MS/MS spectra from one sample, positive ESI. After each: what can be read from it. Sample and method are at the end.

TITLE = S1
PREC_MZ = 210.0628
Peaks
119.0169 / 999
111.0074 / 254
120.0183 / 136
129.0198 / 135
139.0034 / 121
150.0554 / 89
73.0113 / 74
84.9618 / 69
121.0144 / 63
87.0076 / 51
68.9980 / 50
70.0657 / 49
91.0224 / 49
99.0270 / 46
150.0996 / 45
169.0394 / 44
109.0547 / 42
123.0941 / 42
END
Tentative composition C7H8N5O3+. This ion alone may not settle the call. Some main peaks are unassigned, so the spectrum may be mixed. Retention 0.3 min.

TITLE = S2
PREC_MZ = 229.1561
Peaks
229.1557 / 999 (C11H21N2O3+ (precursor))
142.0877 / 956 (C7H12NO2+ loss of C4H9NO)
70.0654 / 183 (C4H8N+)
114.0561 / 108 (C5H8NO2+)
157.0732 / 89
124.0764 / 75 (C7H10NO+)
170.0820 / 56 (C8H12NO3+ loss of C3H9N)
143.0906 / 54
96.0810 / 49 (C6H10N+)
114.0918 / 43 (C6H12NO+)
84.0814 / 41 (C5H10N+)
167.0593 / 33
124.0501 / 29
140.0465 / 28
84.0440 / 24
169.0373 / 24
185.0676 / 23
184.1079 / 22
181.0713 / 21
116.0720 / 19
130.0859 / 18
98.0613 / 17
100.0773 / 16
126.0964 / 16
144.1156 / 16
71.0689 / 14
129.0768 / 14
152.0700 / 13
188.1017 / 11
97.0854 / 11
109.0771 / 11
100.0512 / 10
126.0285 / 10
96.0461 / 10
142.9980 / 10
144.0925 / 10
END
[M]+ of C11H21N2O3; best candidate, uncertain: Tmap, CC(C(=O)N1CCCC1C(=O)[O-])[N+](C)(C)C. Retention 0.3 min.
Structure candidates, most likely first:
Tmap, CC(C(=O)N1CCCC1C(=O)[O-])[N+](C)(C)C as [M]+ 66%
C[N+](C)(C)CCC(=O)N1CCCC1C(=O)O as [M]+ (in silico) 3%
something else 31%

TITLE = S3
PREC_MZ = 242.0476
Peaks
196.0974 / 999
108.0420 / 390 (C4H7NNaO+)
128.1076 / 381
152.0347 / 342 (C7H6NO3+ loss of CH7NaOS)
132.0669 / 322 (C5H10NO3+)
183.0523 / 307
84.0809 / 272 (C5H10N+)
144.1058 / 234
86.0602 / 219 (C4H8NO+)
70.0652 / 210 (C4H8N+)
123.0443 / 193 (C7H7O2+)
END
Ion C8H13NNaO4S+, likely [M+Na]+ of C8H13NO4S; structure open. This ion alone may not settle the call. Retention 0.4 min.

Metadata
Species: Homo sapiens
Instrument: maXis
Run details: method: C18 RP-UHPLC, positive, Bruker maXis Impact; treatment: before probiotic supplement; material: urine; clinical group: pregnant
Dataset: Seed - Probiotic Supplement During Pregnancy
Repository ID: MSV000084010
